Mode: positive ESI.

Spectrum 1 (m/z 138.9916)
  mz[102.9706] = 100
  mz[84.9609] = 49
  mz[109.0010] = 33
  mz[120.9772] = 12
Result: Probably not a sample metabolite as such: calcium adduct ion, CaCH7O5+. This scan alone may not settle the call. Estimated probability 0.75. tR 455 s.

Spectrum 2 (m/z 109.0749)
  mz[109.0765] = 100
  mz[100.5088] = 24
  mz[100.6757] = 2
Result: Tentative composition C6H9N2+. This scan alone may not settle the call. tR 537 s.

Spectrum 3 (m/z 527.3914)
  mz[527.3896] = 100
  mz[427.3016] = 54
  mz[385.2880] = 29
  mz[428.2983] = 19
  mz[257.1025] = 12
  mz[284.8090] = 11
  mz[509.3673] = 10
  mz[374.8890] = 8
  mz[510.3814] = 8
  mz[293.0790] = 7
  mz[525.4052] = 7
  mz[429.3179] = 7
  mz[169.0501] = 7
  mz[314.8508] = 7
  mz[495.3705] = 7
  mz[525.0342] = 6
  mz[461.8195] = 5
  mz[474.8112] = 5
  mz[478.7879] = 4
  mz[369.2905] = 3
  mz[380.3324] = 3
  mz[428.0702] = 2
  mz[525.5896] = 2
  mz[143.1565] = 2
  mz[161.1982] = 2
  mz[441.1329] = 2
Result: Tentative composition C28H56NaO7+. This ion alone may not settle the call. tR 503 s.

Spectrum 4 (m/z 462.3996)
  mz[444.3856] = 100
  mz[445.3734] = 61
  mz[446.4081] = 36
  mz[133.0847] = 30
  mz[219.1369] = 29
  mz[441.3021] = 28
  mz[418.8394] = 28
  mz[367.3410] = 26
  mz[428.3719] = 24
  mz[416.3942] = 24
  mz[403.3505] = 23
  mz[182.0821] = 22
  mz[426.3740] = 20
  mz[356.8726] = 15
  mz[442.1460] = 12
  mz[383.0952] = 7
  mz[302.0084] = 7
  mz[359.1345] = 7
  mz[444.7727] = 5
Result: Precursor loses NH3 to 445.3734, H2O to 444.3856, CH2O2 to 416.3942. Tentative composition C29H52NO3+. This scan alone may not settle the call. Estimated probability 0.75. tR 503 s.

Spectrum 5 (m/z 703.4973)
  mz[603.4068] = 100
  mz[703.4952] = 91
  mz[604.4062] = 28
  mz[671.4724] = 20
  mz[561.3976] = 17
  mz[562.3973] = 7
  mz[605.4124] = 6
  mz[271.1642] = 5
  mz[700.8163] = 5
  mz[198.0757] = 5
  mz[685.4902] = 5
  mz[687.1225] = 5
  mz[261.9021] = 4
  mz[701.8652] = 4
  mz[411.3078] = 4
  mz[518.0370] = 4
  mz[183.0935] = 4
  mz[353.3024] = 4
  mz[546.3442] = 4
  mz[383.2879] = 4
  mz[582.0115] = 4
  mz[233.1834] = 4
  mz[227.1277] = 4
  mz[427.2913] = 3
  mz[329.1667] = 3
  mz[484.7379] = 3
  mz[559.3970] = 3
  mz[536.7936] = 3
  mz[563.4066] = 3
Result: Precursor loses CH4O to 671.4724. Tentative composition C36H72NaO11+. This ion alone may not settle the call. Estimated probability 0.71. tR 489 s.

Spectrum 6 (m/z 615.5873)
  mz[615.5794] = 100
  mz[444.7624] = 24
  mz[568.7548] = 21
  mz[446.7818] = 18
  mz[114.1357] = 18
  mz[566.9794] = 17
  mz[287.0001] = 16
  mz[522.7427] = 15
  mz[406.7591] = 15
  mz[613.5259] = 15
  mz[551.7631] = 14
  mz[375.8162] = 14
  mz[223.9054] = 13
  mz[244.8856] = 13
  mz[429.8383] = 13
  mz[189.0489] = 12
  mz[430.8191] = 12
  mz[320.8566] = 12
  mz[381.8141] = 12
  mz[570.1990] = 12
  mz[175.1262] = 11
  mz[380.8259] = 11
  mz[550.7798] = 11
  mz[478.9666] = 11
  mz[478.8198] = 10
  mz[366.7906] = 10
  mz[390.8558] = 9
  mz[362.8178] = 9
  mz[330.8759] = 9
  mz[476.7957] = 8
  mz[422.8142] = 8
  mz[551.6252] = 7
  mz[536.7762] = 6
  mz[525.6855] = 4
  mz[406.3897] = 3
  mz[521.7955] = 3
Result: Tentative composition C38H76N2NaO2+. This ion alone may not settle the call. Much of the strong signal is not assigned to this ion. tR 564 s.

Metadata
Sample origin: Homo sapiens
Mass spectrometer: maXis
Clinical group: healthy
Method: C18 reverse phase, ESI positive, maXis
Material: facial skin swab
Extract: ethanol-water 1:1
Title: Shiseido skin samples
MassIVE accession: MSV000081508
